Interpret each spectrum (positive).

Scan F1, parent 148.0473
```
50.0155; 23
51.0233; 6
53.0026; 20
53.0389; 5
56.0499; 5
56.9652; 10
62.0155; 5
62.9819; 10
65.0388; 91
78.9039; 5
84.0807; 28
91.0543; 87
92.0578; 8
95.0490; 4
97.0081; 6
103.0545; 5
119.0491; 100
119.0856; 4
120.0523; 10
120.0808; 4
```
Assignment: By mass alone: 53.0389 C4H5+, 51.0233 C4H3+. Formula: undetermined. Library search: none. RT = 1.9 min

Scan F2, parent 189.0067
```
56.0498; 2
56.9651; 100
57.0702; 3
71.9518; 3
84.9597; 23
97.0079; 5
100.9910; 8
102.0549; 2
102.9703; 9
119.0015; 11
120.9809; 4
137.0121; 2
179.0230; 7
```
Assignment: Likely calcium adduct ion: CaC5H9O5+. RT = 1.9 min

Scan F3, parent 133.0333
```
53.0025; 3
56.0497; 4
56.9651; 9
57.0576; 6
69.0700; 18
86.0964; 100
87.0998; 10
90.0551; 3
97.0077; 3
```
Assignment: By mass alone: 69.0700 C5H9+. Formula: undetermined. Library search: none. RT = 1.9 min

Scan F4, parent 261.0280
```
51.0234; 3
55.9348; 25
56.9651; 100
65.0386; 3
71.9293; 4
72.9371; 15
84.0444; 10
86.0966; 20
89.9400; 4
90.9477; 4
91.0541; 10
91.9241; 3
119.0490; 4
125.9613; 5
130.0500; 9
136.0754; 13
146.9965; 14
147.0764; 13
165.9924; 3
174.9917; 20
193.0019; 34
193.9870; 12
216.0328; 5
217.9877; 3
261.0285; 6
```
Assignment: By mass alone: 130.0500 C5H8NO3+, 84.0444 C4H6NO+. Formula: undetermined. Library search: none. RT = 1.9 min

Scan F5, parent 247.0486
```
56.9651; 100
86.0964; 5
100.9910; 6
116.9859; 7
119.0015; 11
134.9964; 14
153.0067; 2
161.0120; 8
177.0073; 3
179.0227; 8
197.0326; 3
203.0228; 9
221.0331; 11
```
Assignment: Likely calcium adduct ion: CaC8H15O6+. RT = 1.9 min

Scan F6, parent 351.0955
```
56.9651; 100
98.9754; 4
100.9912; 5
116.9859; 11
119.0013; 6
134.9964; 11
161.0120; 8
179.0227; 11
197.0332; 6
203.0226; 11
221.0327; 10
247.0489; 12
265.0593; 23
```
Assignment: Likely calcium adduct ion: CaC12H23O9+. RT = 1.9 min

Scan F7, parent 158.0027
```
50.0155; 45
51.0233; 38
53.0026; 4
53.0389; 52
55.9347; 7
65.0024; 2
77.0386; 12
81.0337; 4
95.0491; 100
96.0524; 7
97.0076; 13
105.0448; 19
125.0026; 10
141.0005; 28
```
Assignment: Formula: undetermined. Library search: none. RT = 2.0 min

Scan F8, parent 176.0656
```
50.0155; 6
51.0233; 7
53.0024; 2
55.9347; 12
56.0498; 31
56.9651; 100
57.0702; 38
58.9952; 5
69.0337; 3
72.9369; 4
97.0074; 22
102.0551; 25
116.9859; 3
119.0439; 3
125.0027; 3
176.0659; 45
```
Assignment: By mass alone: 102.0551 C4H8NO2+. Formula: undetermined. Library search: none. RT = 2.0 min

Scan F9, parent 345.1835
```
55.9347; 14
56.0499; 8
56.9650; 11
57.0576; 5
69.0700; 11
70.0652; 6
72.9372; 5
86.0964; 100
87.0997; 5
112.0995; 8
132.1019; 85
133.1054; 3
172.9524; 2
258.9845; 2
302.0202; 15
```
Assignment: By mass alone: 132.1019 C6H14NO2+, 86.0964 C5H12N+, 70.0652 C4H8N+, 69.0700 C5H9+, 56.0499 C3H6N+. Ranked ion formulas (unconfirmed): C16H29N2O4S+ (score 0.45, explains 58%). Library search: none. RT = 2.0 min

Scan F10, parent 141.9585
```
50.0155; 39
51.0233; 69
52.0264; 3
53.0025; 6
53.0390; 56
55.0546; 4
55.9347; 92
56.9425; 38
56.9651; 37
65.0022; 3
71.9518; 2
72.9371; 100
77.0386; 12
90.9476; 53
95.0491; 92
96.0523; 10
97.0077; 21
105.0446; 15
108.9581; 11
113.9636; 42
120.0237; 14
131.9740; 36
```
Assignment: Likely iron adduct ion: FeC3H4NO2+. RT = 2.0 min

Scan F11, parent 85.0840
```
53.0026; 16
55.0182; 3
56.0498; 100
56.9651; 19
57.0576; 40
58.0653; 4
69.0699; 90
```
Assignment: Likely formula C5H9N ([M+H]+, ion C5H10N+). The selected precursor is its M+1 isotope peak. RT = 2.0 min

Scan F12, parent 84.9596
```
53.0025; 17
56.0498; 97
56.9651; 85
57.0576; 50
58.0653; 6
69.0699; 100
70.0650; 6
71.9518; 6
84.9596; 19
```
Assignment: Likely inorganic or metal-containing ion. A better scan would help confirm this. RT = 2.0 min

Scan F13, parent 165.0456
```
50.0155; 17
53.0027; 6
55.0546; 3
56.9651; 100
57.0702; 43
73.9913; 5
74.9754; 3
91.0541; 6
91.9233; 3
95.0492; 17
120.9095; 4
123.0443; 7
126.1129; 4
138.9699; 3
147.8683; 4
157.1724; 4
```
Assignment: By mass alone: 91.0541 C7H7+. Formula: undetermined. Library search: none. RT = 2.0 min

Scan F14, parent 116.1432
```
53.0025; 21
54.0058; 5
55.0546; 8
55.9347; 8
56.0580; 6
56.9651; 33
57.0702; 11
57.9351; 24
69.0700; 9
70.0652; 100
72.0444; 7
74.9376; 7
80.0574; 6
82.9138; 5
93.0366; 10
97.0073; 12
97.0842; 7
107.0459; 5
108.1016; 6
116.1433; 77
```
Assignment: Ion formula probably C7H18N+. A better scan would help confirm this. RT = 2.0 min

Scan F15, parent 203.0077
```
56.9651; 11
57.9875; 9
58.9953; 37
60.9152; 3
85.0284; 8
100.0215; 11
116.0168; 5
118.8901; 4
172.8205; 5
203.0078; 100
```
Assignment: Likely inorganic or metal-containing ion. A better scan would help confirm this. RT = 2.0 min

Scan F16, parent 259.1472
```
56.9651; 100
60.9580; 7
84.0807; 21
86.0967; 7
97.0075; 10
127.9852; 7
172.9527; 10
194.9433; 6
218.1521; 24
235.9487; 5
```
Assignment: By mass alone: 86.0967 C5H12N+, 84.0807 C5H10N+. Formula: undetermined. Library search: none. RT = 2.1 min

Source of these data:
Organism or sample type: Homo sapiens
MS platform: Q Exactive
Study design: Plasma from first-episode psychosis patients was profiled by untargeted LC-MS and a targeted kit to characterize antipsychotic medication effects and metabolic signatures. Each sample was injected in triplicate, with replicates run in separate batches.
Material: plasma
Clinical group: first episode psychosis
Data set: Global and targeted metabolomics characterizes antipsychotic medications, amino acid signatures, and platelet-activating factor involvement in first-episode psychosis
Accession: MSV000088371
